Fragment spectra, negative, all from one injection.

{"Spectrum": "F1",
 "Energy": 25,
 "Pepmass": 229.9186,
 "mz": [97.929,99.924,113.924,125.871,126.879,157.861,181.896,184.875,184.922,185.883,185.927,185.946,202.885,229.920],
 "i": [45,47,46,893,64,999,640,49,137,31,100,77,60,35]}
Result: Likely inorganic or metal-containing ion. (p = 0.80) The spectrum may be mixed. Retention 1104 s.

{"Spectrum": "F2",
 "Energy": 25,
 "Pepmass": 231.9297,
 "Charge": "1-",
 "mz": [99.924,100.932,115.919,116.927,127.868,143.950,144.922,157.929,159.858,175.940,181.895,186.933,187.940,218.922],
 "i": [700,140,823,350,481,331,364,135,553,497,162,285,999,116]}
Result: Likely inorganic or metal-containing ion. (p = 0.80). Retention 1103 s.

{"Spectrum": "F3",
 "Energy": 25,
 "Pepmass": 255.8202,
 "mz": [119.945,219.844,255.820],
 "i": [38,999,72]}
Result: Likely inorganic or metal-containing ion. (p = 0.65). Retention 1102 s.

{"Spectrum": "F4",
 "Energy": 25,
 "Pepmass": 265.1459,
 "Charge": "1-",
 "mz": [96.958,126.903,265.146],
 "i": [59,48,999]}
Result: Likely inorganic or metal-containing ion. (p = 0.80). Retention 1108 s.

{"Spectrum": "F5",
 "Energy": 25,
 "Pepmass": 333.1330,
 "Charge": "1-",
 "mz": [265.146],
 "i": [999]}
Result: Tentatively Dodecyl sulfate, CCCCCCCCCCCCOS(=O)(=O)O or a related isomer (C12H26O4S, [M-H+HCOONa]-). Another ion of the same compound would help confirm this. (p = 0.60). Retention 1108 s.
Peak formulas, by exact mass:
265.146 C12H25O4S- loss of CHNaO2

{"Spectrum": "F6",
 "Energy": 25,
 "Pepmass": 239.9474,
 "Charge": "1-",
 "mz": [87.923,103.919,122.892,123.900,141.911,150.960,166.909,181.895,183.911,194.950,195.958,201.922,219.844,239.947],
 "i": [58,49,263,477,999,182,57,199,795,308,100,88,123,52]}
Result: Likely inorganic or metal-containing ion. (p = 0.80). Retention 1104 s.

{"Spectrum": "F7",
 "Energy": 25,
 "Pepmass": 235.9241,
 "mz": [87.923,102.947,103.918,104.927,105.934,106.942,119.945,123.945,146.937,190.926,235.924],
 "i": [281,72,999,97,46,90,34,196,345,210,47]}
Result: Likely inorganic or metal-containing ion. (p = 0.80). Retention 1110 s.

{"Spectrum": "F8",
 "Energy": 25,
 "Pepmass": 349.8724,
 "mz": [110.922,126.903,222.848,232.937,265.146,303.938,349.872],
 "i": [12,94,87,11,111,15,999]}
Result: Likely inorganic or metal-containing ion. (p = 0.80). Retention 1104 s.

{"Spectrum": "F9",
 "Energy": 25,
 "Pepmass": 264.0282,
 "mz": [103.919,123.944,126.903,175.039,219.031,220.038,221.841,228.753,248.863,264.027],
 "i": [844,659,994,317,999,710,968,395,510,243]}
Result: Likely inorganic or metal-containing ion. (p = 0.80). Retention 1105 s.

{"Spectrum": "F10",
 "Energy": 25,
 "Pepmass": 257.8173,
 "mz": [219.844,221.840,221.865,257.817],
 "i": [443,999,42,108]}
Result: Likely inorganic or metal-containing ion. A better scan would help confirm this. (p = 0.78). Retention 1102 s.

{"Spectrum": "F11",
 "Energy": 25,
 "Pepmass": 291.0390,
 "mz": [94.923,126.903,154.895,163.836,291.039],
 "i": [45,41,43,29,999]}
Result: Likely inorganic or metal-containing ion. (p = 0.80). Retention 1106 s.

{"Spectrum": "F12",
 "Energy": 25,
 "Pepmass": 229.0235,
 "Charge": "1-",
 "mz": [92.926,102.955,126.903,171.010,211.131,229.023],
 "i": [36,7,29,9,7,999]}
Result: Likely inorganic or metal-containing ion. (p = 0.80). Retention 1107 s.

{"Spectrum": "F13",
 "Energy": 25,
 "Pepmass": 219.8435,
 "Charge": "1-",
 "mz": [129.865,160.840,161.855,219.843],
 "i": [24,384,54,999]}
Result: Likely inorganic or metal-containing ion. A better scan would help confirm this. (p = 0.78). Retention 1106 s.

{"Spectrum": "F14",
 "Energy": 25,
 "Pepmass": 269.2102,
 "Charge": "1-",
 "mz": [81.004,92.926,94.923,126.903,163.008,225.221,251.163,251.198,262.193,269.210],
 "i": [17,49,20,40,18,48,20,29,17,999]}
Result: Ion formula probably C16H29O3-. Retention 1103 s.

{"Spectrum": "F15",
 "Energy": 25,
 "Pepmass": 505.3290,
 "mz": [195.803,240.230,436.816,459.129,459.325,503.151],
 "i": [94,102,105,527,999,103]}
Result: Ion formula C33H45O4-; adduct and structure open. A better scan would help confirm this. (p = 0.90). Retention 1109 s.
Peak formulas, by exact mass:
459.325 C32H43O2- loss of CH2O2

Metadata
Sample origin: Mus musculus
Acquired on: Thermo Q Exactive Plus Orbitrap
Material: liver
Genotype: wild type
Method: negative mode, reversed phase C18
Treatment: high-fat diet
Time: 16 weeks
This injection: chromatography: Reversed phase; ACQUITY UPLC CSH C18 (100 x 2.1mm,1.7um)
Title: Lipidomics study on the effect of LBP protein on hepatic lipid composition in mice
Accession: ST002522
